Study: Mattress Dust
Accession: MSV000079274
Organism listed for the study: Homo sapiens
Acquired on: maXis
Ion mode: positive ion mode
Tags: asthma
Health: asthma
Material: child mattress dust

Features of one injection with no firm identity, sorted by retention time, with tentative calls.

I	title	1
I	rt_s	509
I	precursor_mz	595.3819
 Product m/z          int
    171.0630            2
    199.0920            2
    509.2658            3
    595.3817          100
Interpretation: Tentative composition C33H55O9+. A better scan would help confirm this.

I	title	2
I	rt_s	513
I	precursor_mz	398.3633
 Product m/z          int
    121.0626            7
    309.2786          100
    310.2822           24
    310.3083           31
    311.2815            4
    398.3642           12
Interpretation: Tentatively CCCCCCCCC=CCCCCCCCC(=O)OCC[N+](C)(C)CCO or a related isomer (C24H48NO3, [M]+). Class: Fatty Acyls. Estimated probability 0.56.
Assigned peaks: m/z 309.2786 C20H37O2+ (loss of C4H11NO) | m/z 310.3083 C20H40NO+ (loss of C4H8O2) | m/z 398.3642 precursor
Chance of each structure for C24H48NO3 [M]+: CCCCCCCCC=CCCCCCCCC(=O)OCC[N+](C)(C)CCO, p=0.56 | something else, p=0.44

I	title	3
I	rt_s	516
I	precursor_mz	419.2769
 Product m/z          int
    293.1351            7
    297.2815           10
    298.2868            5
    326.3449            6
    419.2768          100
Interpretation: Tentative composition C23H40NaO5+. Estimated probability 0.51.
Assigned peaks: m/z 293.1351 C14H22NaO5+ (loss of C9H18) | m/z 297.2815 C19H37O2+ (loss of C4H3NaO3) | m/z 419.2768 precursor

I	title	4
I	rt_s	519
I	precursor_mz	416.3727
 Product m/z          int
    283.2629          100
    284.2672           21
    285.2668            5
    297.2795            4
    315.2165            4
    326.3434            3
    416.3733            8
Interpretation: Tentative composition C24H50NO4+. Estimated probability 0.71.
Assigned peaks: m/z 283.2629 C18H35O2+ (loss of C6H15NO2) | m/z 297.2795 C19H37O2+ (loss of C5H13NO2) | m/z 416.3733 precursor

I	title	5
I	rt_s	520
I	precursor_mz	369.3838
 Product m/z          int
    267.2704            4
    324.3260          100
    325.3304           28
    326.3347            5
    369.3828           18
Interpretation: Likely Stearamidopropyl dimethylamine, CCCCCCCCCCCCCCCCCC(=O)NCCCN(C)C or a close isomer (C23H48N2O, [M+H]+). Class: Fatty Acyls. Estimated probability 0.80.
Assigned peaks: m/z 267.2704 C18H35O+ (loss of C5H14N2) | m/z 324.3260 C21H42NO+ (loss of C2H7N) | m/z 369.3828 precursor
Chance of each structure for C23H48N2O [M+H]+: Stearamidopropyl dimethylamine, CCCCCCCCCCCCCCCCCC(=O)NCCCN(C)C, p=0.80 | something else, p=0.20

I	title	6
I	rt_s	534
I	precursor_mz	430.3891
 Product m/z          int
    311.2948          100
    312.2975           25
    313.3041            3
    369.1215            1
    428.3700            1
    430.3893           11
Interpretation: Tentatively bis(2-hydroxyethyl)-methyl-(2-octadecanoyloxyethyl)azanium, CCCCCCCCCCCCCCCCCC(=O)OCC[N+](C)(CCO)CCO or a related isomer (C25H52NO4, [M]+). Estimated probability 0.62.
Assigned peaks: m/z 311.2948 C20H39O2+ (loss of C5H13NO2) | m/z 430.3893 precursor
Chance of each structure: bis(2-hydroxyethyl)-methyl-(2-octadecanoyloxyethyl)azanium, CCCCCCCCCCCCCCCCCC(=O)OCC[N+](C)(CCO)CCO as [M]+, p=0.62 | 2-(2-prop-2-enoxyethoxy)ethyl octadecanoate, C=CCOCCOCCOC(=O)CCCCCCCCCCCCCCCCC as [M+NH4]+, p=0.04 | 2-[2-[2-(methylamino)ethoxy]ethoxy]ethyl octadecanoate, CCCCCCCCCCCCCCCCCC(=O)OCCOCCOCCNC as [M+H]+, p=0.03 | something else, p=0.31

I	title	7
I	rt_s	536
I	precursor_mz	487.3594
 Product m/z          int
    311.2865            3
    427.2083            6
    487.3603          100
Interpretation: Composition C25H52NaO7+; not identified further. Another ion of the same compound would help confirm this.

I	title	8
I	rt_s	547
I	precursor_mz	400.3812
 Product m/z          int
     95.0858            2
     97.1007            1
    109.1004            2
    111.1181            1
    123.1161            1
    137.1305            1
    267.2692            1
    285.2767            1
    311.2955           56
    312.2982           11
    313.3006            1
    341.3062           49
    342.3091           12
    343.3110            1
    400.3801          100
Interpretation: Likely formula C24H50NO3 ([M]+, ion C24H50NO3+). Estimated probability 0.81.
Assigned peaks: m/z 109.1004 C8H13+ | m/z 311.2955 C20H39O2+ (loss of C4H11NO) | m/z 341.3062 C21H41O3+ (loss of C3H9N) | m/z 400.3801 precursor

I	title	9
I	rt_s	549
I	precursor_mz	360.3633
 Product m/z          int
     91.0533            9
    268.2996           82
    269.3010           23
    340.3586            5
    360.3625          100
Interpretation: Likely Cetalkonium, CCCCCCCCCCCCCCCC[N+](C)(C)Cc1ccccc1 or a close isomer (C25H46N, [M]+). Estimated probability 0.83.
Assigned peaks: m/z 91.0533 C7H7+ | m/z 268.2996 C18H38N+ (loss of C7H8) | m/z 360.3625 precursor
Chance of each structure for C25H46N [M]+: Cetalkonium, CCCCCCCCCCCCCCCC[N+](C)(C)Cc1ccccc1, p=0.83 | something else, p=0.17

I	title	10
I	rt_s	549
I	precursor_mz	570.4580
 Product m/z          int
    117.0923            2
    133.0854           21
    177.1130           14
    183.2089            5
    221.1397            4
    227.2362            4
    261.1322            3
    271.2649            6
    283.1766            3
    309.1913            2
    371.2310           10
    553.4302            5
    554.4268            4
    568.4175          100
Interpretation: Likely formula C29H60O9 ([M+NH4]+, ion C29H64NO9+).

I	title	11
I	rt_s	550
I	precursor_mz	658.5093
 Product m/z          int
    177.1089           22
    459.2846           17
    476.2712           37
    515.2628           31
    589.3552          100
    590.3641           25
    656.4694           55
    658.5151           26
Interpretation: Tentative composition C33H72NO11+. A better scan would help confirm this. Some main peaks are unassigned, so the spectrum may be mixed.

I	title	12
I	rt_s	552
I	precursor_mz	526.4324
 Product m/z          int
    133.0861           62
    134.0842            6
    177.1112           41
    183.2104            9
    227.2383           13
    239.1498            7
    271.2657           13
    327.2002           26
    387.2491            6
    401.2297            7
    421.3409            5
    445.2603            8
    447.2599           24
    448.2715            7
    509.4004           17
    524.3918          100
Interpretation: Likely formula C27H56O8 ([M+NH4]+, ion C27H60NO8+). Class: Organooxygen compounds. Estimated probability 0.76.
Assigned peaks: m/z 183.2104 C13H27+ | m/z 227.2383 C15H31O+ | m/z 239.1498 C10H23O6+ | m/z 271.2657 C17H35O2+ | m/z 327.2002 C14H31O8+ (loss of C13H29N) | m/z 509.4004 C27H57O8+ (loss of NH3)
Chance of each structure for C27H56O8 [M+NH4]+: CCCCCCCCCCCCCOCCOCCOCCOCCOCCOCCOCCO, p=0.18 | CC(C)CCCCCCCCCCOCCOCCOCCOCCOCCOCCOCCO, p=0.15 | something else, p=0.67

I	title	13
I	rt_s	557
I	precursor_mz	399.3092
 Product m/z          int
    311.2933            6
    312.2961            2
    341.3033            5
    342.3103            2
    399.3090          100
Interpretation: Tentatively 2-[2-[2-(2-tridecan-7-yloxyethoxy)ethoxy]ethoxy]ethanol, CCCCCCC(CCCCCC)OCCOCCOCCOCCO or a related isomer (C21H44O5, [M+Na]+). Class: Organooxygen compounds. Another ion of the same compound would help confirm this. Estimated probability 0.52.
Assigned peaks: m/z 311.2933 C20H39O2+ (loss of CH5NaO3) | m/z 341.3033 C21H41O3+ (loss of H3NaO2) | m/z 399.3090 precursor

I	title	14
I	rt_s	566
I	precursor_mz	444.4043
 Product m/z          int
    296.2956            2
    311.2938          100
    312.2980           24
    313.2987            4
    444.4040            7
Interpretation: Tentative composition C26H54NO4+. Estimated probability 0.68.
Assigned peaks: m/z 311.2938 C20H39O2+ (loss of C6H15NO2) | m/z 444.4040 precursor
Chance of each structure for C26H54NO4 [M]+: CCCCCCCCCCCCCCCCCC(=O)OCC[N+](C)(C)CCOCCO (in silico), p=0.11 | something else, p=0.89

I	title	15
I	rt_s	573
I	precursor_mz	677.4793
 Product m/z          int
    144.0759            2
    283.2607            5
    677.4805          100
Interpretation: Tentatively CCCCCCCCCCCCCCOCCOCCOCCOCCOCCOCCOCCOCCOCCOCCO or a related isomer (C34H70O11, [M+Na]+). Class: Organooxygen compounds. Another ion of the same compound would help confirm this. Estimated probability 0.50.
Assigned peaks: m/z 283.2607 C18H35O2+ | m/z 677.4805 precursor

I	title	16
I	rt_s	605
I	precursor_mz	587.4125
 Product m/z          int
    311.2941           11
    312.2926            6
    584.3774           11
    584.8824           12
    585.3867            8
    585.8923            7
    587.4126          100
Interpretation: Composition C30H60NaO9+; not identified further. Another ion of the same compound would help confirm this.

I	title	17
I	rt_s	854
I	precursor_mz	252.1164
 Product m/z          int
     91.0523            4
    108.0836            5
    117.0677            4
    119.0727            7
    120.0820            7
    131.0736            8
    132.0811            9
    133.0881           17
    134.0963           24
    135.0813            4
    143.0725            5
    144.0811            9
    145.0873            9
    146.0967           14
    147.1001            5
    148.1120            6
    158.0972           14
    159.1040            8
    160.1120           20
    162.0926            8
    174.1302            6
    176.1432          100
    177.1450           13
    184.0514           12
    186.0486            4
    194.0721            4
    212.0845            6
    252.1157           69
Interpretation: Formula candidates: C12H18N3OS+ (83% of fragment height).

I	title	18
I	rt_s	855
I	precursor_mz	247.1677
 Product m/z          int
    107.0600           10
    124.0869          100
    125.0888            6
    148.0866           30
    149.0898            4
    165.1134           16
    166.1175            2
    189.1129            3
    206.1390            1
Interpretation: Tentative composition C12H19N6+. Estimated probability 0.74.
Assigned peaks: m/z 107.0600 C6H7N2+ (loss of C6H12N4) | m/z 124.0869 C6H10N3+ (loss of C6H9N3) | m/z 148.0866 C8H10N3+ (loss of C4H9N3) | m/z 165.1134 C8H13N4+ (loss of C4H6N2)
